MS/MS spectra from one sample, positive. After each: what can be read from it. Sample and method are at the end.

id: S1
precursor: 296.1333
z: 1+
picco 55.016: 6
picco 66.021: 17
picco 67.024: 11
picco 68.037: 5
picco 69.041: 12
picco 71.011: 19
picco 81.031: 12
picco 82.038: 9
picco 92.021: 10
picco 93.032: 30 = C6H5O+
picco 94.039: 14 = C4H4N3+
picco 95.046: 8
picco 96.061: 10
picco 107.036: 4
picco 108.042: 34
picco 108.052: 30
picco 110.069: 5
picco 119.033: 18
picco 120.041: 100
picco 121.048: 34 = C4H9O4+
picco 122.057: 29
picco 123.064: 7
picco 135.062: 9
picco 148.065: 6
picco 149.071: 5 = C8H9N2O+
picco 162.074: 6
picco 164.091: 13
picco 201.934: 13
ID: [M+H]+ of C12H17N5O4; best candidate, uncertain: N6,N6-Dimethyladenosine, CN(C)c1ncnc2c1ncn2C1OC(CO)C(O)C1O. Class: Purine nucleosides. RT = 46 s.
Ranked candidates for C12H17N5O4 [M+H]+: N6,N6-Dimethyladenosine, CN(C)c1ncnc2c1ncn2C1OC(CO)C(O)C1O 0.51; not listed 0.49

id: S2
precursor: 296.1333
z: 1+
picco 54.019: 11
picco 55.018: 18 = C3H3O+
picco 57.034: 11 = C3H5O+
picco 65.012: 9 = C3HN2+
picco 66.021: 12
picco 67.028: 37 = C3H3N2+
picco 69.032: 13
picco 79.028: 7 = C4H3N2+
picco 80.035: 8 = CH6NO3+
picco 92.025: 21 = C4H2N3+
picco 93.031: 36
picco 93.040: 21
picco 94.039: 11 = C4H4N3+
picco 95.043: 8
picco 96.055: 15 = C4H6N3+
picco 96.135: 10
picco 106.042: 19
picco 108.047: 22
picco 119.034: 34
picco 120.044: 100 = C7H6NO+
picco 121.047: 36
picco 122.057: 61
picco 123.066: 11
picco 135.065: 10
picco 149.071: 16 = C8H9N2O+
picco 164.089: 22
picco 165.090: 8
picco 176.061: 9
ID: Likely formula C12H17N5O4 ([M+H]+, ion C12H18N5O4+). RT = 46 s.
Ranked candidates for C12H17N5O4 [M+H]+: N6,N6-Dimethyladenosine, CN(C)c1ncnc2c1ncn2C1OC(CO)C(O)C1O 0.31; not listed 0.69

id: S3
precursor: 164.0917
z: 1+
picco 53.012: 15 = C2HN2+
picco 54.020: 16
picco 55.931: 3
picco 65.013: 32 = C3HN2+
picco 66.020: 100
picco 67.028: 9 = C3H3N2+
picco 68.034: 12
picco 77.013: 11 = C4HN2+
picco 79.029: 6 = C4H3N2+
picco 80.030: 2
picco 81.032: 11
picco 92.027: 8
picco 95.036: 7
picco 119.028: 6
ID: [M+H]+ of C7H9N5; best candidate, uncertain: 6-dimethylaminopurine, CN(C)c1ncnc2nc[nH]c12. RT = 45 s.
Ranked candidates for C7H9N5 [M+H]+: 6-dimethylaminopurine, CN(C)c1ncnc2nc[nH]c12 0.54; not listed 0.46

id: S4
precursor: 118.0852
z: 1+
picco 50.015: 28
picco 53.019: 39
picco 58.065: 100 = C3H8N+
picco 60.985: 34
ID: Tentative composition C5H12NO2+. RT = 42 s

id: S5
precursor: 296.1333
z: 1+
picco 51.940: 21
picco 53.014: 19 = C2HN2+
picco 56.047: 15
picco 57.034: 52 = C3H5O+
picco 69.033: 27 = C4H5O+
picco 69.043: 26 = C3H5N2+
picco 71.013: 11 = C3H3O2+
picco 71.059: 10 = C3H7N2+
picco 79.029: 34 = C4H3N2+
picco 80.037: 13
picco 81.034: 11
picco 83.059: 10 = C4H7N2+
picco 92.021: 12
picco 93.030: 88
picco 93.052: 11
picco 94.038: 43
picco 97.054: 12
picco 107.893: 18
picco 108.051: 19
picco 109.041: 14
picco 120.042: 100
picco 121.049: 83 = C4H9O4+
picco 122.057: 29
picco 123.060: 19
picco 123.071: 26
picco 124.066: 10
picco 149.065: 31
picco 164.097: 47
ID: [M+H]+ of C12H17N5O4; best candidate, uncertain: N6,N6-Dimethyladenosine, CN(C)c1ncnc2c1ncn2C1OC(CO)C(O)C1O. Class: Purine nucleosides. RT = 48 s.
Ranked candidates for C12H17N5O4 [M+H]+: N6,N6-Dimethyladenosine, CN(C)c1ncnc2c1ncn2C1OC(CO)C(O)C1O 0.58; CN(C)c1ncnc2c1cnn2C1OC(CO)C(O)C1O 0.03; CN(C)c1ncnc2ncn(C3OC(CO)C(O)C3O)c12 0.03; not listed 0.36

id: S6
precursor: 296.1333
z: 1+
picco 55.027: 16
picco 56.962: 13
picco 57.031: 28
picco 58.034: 17
picco 67.030: 15 = C3H3N2+
picco 69.043: 27 = C3H5N2+
picco 71.010: 26
picco 71.059: 15 = C3H7N2+
picco 81.032: 7 = C5H5O+
picco 93.030: 86
picco 94.034: 13
picco 95.043: 8
picco 96.057: 16
picco 103.026: 17
picco 105.029: 7 = C2H5N2O3+
picco 106.048: 12
picco 108.043: 86
picco 109.049: 7
picco 119.034: 45
picco 120.041: 100
picco 121.048: 67
picco 122.057: 36
picco 123.061: 7
picco 124.079: 13
picco 148.057: 26
picco 149.067: 23
picco 164.090: 29 = C6H14NO4+
picco 233.109: 10
ID: [M+H]+ of C12H17N5O4; best candidate, uncertain: N6,N6-Dimethyladenosine, CN(C)c1ncnc2c1ncn2C1OC(CO)C(O)C1O. Class: Purine nucleosides. RT = 45 s.
Ranked candidates for C12H17N5O4 [M+H]+: N6,N6-Dimethyladenosine, CN(C)c1ncnc2c1ncn2C1OC(CO)C(O)C1O 0.52; not listed 0.48

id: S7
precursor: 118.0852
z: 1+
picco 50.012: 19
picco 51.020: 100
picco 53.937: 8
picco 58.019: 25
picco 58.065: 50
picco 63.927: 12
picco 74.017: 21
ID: Tentative composition C5H12NO2+. This scan alone may not settle the call. Much of the strong signal is not assigned to this ion. RT = 55 s

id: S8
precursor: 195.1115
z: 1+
picco 53.037: 5 = C4H5+
picco 56.046: 10
picco 57.932: 6
picco 67.039: 5
picco 68.050: 11 = C4H6N+
picco 69.007: 5 = C2HN2O+
picco 69.052: 7
picco 70.064: 100 = C4H8N+
picco 74.018: 6
picco 98.057: 7
ID: [M+H]+ of C10H14N2O2; probably O=C1C2CCCN2C(=O)C2CCCN12 or a near isomer. RT = 55 s.
Ranked candidates for C10H14N2O2 [M+H]+: O=C1C2CCCN2C(=O)C2CCCN12 0.72; C=CCC1NC(=O)C2CCCN2C1=O 0.05; not listed 0.23

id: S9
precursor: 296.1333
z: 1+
picco 55.016: 22
picco 57.034: 10 = C3H5O+
picco 66.020: 8
picco 67.031: 24
picco 68.034: 18
picco 69.044: 16 = C3H5N2+
picco 71.012: 28 = C3H3O2+
picco 71.058: 13
picco 72.015: 8
picco 82.038: 14 = C3H4N3+
picco 92.021: 12
picco 93.030: 61
picco 94.041: 40
picco 107.030: 14
picco 108.041: 24
picco 108.056: 9 = C5H6N3+
picco 119.039: 13
picco 120.042: 100
picco 121.049: 59 = C4H9O4+
picco 122.057: 70
picco 123.063: 28
picco 146.039: 9
picco 148.059: 14 = C5H10NO4+
picco 149.069: 12
picco 162.077: 12
picco 164.091: 47
picco 165.093: 10
picco 203.836: 11
ID: Likely N6,N6-Dimethyladenosine, CN(C)c1ncnc2c1ncn2C1OC(CO)C(O)C1O (C12H17N5O4, [M+H]+). RT = 44 s.
Ranked candidates for C12H17N5O4 [M+H]+: N6,N6-Dimethyladenosine, CN(C)c1ncnc2c1ncn2C1OC(CO)C(O)C1O 0.75; not listed 0.25

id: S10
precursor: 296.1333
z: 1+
picco 53.014: 5 = C2HN2+
picco 55.014: 7
picco 55.029: 10 = C2H3N2+
picco 57.031: 10
picco 66.020: 8
picco 68.028: 4
picco 69.035: 10 = C4H5O+
picco 71.008: 9
picco 71.058: 8
picco 72.060: 12
picco 79.032: 12
picco 80.024: 6 = C3H2N3+
picco 82.035: 12
picco 82.942: 5
picco 93.032: 40
picco 94.039: 25 = C4H4N3+
picco 95.060: 5 = C5H7N2+
picco 96.055: 7 = C4H6N3+
picco 103.055: 8 = C8H7+
picco 110.067: 6
picco 119.034: 23
picco 120.043: 100 = C7H6NO+
picco 121.052: 69
picco 122.056: 48
picco 148.058: 5
picco 149.064: 13
picco 150.067: 6
picco 164.091: 44
ID: Likely N6,N6-Dimethyladenosine, CN(C)c1ncnc2c1ncn2C1OC(CO)C(O)C1O (C12H17N5O4, [M+H]+). RT = 47 s.
Ranked candidates for C12H17N5O4 [M+H]+: N6,N6-Dimethyladenosine, CN(C)c1ncnc2c1ncn2C1OC(CO)C(O)C1O 0.75; not listed 0.25

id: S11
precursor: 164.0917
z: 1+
picco 50.012: 13
picco 52.015: 14
picco 52.026: 3
picco 53.014: 21 = C2HN2+
picco 55.029: 7 = C2H3N2+
picco 60.986: 17
picco 65.011: 45
picco 66.021: 100
picco 67.029: 40 = C3H3N2+
picco 68.036: 8
picco 72.935: 16
picco 77.013: 14 = C4HN2+
picco 79.031: 18
picco 81.029: 7
picco 92.020: 4
picco 92.037: 2
picco 93.033: 15
picco 119.031: 5
ID: [M+H]+ of C7H9N5; best candidate, uncertain: 6-dimethylaminopurine, CN(C)c1ncnc2nc[nH]c12. This scan alone may not settle the call. RT = 45 s.
Ranked candidates for C7H9N5 [M+H]+: 6-dimethylaminopurine, CN(C)c1ncnc2nc[nH]c12 0.53; not listed 0.47

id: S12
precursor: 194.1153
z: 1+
picco 51.022: 79 = C4H3+
picco 53.037: 9 = C4H5+
picco 54.040: 14
picco 55.017: 32 = C3H3O+
picco 55.068: 4
picco 58.065: 25 = C3H8N+
picco 63.021: 11
picco 65.039: 15 = C5H5+
picco 67.933: 5
picco 68.048: 71 = C4H6N+
picco 77.036: 100
picco 78.042: 25
picco 81.036: 14
picco 88.031: 3
picco 89.043: 6
picco 108.901: 14
picco 120.952: 5
picco 131.060: 8
ID: Likely formula C11H15NO2 ([M+H]+, ion C11H16NO2+). RT = 51 s

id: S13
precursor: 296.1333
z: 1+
picco 55.017: 23 = C3H3O+
picco 57.033: 13 = C3H5O+
picco 65.013: 13 = C3HN2+
picco 67.031: 15
picco 68.033: 12
picco 69.043: 24 = C3H5N2+
picco 71.011: 10
picco 71.058: 24
picco 80.035: 23 = CH6NO3+
picco 83.071: 11
picco 90.035: 9 = C6H4N+
picco 92.024: 22 = C4H2N3+
picco 93.032: 24
picco 94.037: 38
picco 96.055: 15 = C4H6N3+
picco 106.033: 8
picco 107.034: 11
picco 108.043: 28 = C6H6NO+
picco 119.034: 17
picco 120.042: 96
picco 121.049: 100
picco 122.056: 34
picco 123.063: 20
picco 133.048: 12 = C5H9O4+ (piece *C1OC(CO)C(O)C1O)
picco 135.063: 18
picco 149.066: 41
picco 162.076: 11
picco 164.089: 22
ID: Likely N6,N6-Dimethyladenosine, CN(C)c1ncnc2c1ncn2C1OC(CO)C(O)C1O (C12H17N5O4, [M+H]+). RT = 45 s.
Ranked candidates for C12H17N5O4 [M+H]+: N6,N6-Dimethyladenosine, CN(C)c1ncnc2c1ncn2C1OC(CO)C(O)C1O 0.76; not listed 0.24

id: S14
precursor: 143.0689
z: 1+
picco 51.021: 100 = C4H3+
picco 55.931: 43
picco 62.999: 5
picco 63.022: 53 = C5H3+
picco 69.035: 19 = C4H5O+
picco 72.937: 18
picco 74.017: 22
picco 75.020: 33
picco 89.037: 36 = C7H5+
picco 91.042: 26
picco 98.012: 11
picco 114.042: 6
ID: Tentative composition C7H11O3+. This scan alone may not settle the call. RT = 58 s

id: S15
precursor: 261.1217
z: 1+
picco 51.023: 6 = C4H3+
picco 53.000: 4 = C3HO+
picco 53.039: 3
picco 54.032: 5
picco 55.018: 2
picco 57.056: 3
picco 58.063: 8 = C3H8N+
picco 65.035: 4
picco 66.039: 5
picco 68.048: 30 = C4H6N+
picco 69.055: 5
picco 70.064: 44 = C4H8N+
picco 71.034: 7
picco 77.038: 100 = C6H5+
picco 78.040: 7
picco 79.048: 3
picco 80.047: 6
picco 86.060: 12 = C4H8NO+
picco 87.065: 4
picco 91.053: 12 = C7H7+
picco 98.042: 4
picco 103.053: 3
picco 107.047: 17 = C7H7O+
picco 108.050: 5
picco 119.088: 6
ID: Tentatively cyclo(tyrosyl-prolyl), O=C1NC(Cc2ccc(O)cc2)C(=O)N2CCCC12 or a related isomer (C14H16N2O3, [M+H]+). Class: Carboxylic acids and derivatives. RT = 58 s.
Ranked candidates for C14H16N2O3 [M+H]+: cyclo(tyrosyl-prolyl), O=C1NC(Cc2ccc(O)cc2)C(=O)N2CCCC12 0.63; O=C1C2CCCN2C(=O)C(Cc2ccccc2)N1O (in silico) 0.03; not listed 0.34

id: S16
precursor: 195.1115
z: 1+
picco 53.037: 5
picco 54.032: 15 = C3H4N+
picco 55.055: 5 = C4H7+
picco 55.934: 6
picco 67.052: 6
picco 68.048: 25 = C4H6N+
picco 69.046: 8 = C3H5N2+
picco 69.055: 7
picco 70.064: 100 = C4H8N+
picco 98.062: 3
ID: [M+H]+ of C10H14N2O2; probably O=C1C2CCCN2C(=O)C2CCCN12 or a near isomer. RT = 54 s.
Ranked candidates for C10H14N2O2 [M+H]+: O=C1C2CCCN2C(=O)C2CCCN12 0.72; C=CCC1NC(=O)C2CCCN2C1=O 0.05; not listed 0.23

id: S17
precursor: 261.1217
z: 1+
picco 51.022: 20 = C4H3+
picco 53.037: 3
picco 55.017: 6 = C3H3O+
picco 58.064: 12 = C3H8N+
picco 65.038: 4
picco 65.964: 4
picco 66.039: 3
picco 68.050: 16 = C4H6N+
picco 69.058: 2
picco 70.064: 39 = C4H8N+
picco 71.068: 7
picco 77.038: 100 = C6H5+
picco 79.053: 8 = C6H7+
picco 80.049: 3
picco 86.060: 8 = C4H8NO+
picco 91.052: 9 = C7H7+
picco 96.040: 3
picco 103.053: 8 = C8H7+
picco 107.048: 23 = C7H7O+
picco 108.052: 2
ID: Tentatively cyclo(tyrosyl-prolyl), O=C1NC(Cc2ccc(O)cc2)C(=O)N2CCCC12 or a related isomer (C14H16N2O3, [M+H]+). RT = 59 s.
Ranked candidates for C14H16N2O3 [M+H]+: cyclo(tyrosyl-prolyl), O=C1NC(Cc2ccc(O)cc2)C(=O)N2CCCC12 0.64; O=C1C2CCCN2C(=O)C(Cc2ccccc2)N1O (in silico) 0.03; not listed 0.33

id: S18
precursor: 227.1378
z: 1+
picco 56.047: 6
picco 58.063: 5 = C3H8N+
picco 59.069: 18
picco 67.055: 9 = C5H7+
picco 68.048: 100 = C4H6N+
picco 69.052: 32
picco 82.061: 4
picco 83.072: 10
picco 126.102: 5
picco 132.067: 3
ID: Likely formula C11H18N2O3 ([M+H]+, ion C11H19N2O3+). Class: Carboxylic acids and derivatives. RT = 60 s.
Ranked candidates for C11H18N2O3 [M+H]+: CC(C)CC1NC(=O)C2C(O)CCN2C1=O 0.13; CCC(C)C1NC(=O)C2C(O)CCN2C1=O 0.08; cyclo(L-Leu-L-4-Hyp), CC(C)CC1NC(=O)C2CC(O)CN2C1=O 0.04; not listed 0.75

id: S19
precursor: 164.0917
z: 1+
picco 50.013: 18
picco 52.014: 23
picco 53.012: 32
picco 53.024: 36
picco 56.037: 4
picco 65.013: 79 = C3HN2+
picco 66.022: 100
picco 67.028: 45
picco 68.021: 7
picco 69.046: 5 = C3H5N2+
picco 79.028: 31 = C4H3N2+
picco 80.022: 9
picco 80.036: 23
picco 81.033: 6
picco 92.024: 10 = C4H2N3+
picco 93.028: 13
picco 105.031: 10
picco 121.045: 31
ID: Likely 6-dimethylaminopurine, CN(C)c1ncnc2nc[nH]c12 (C7H9N5, [M+H]+). RT = 46 s.
Ranked candidates for C7H9N5 [M+H]+: 6-dimethylaminopurine, CN(C)c1ncnc2nc[nH]c12 0.85; not listed 0.15

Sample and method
Species: Antarctic bacteria
Mass spectrometer: Agilent QTOF
Study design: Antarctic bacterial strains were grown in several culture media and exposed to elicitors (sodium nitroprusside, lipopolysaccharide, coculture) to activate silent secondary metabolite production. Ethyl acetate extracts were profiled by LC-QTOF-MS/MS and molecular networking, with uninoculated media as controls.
Run details: medium: CGA
Dataset: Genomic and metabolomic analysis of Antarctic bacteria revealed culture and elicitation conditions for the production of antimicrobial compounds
Tags: Metabolome, Antarctic, Bacteria
Accession: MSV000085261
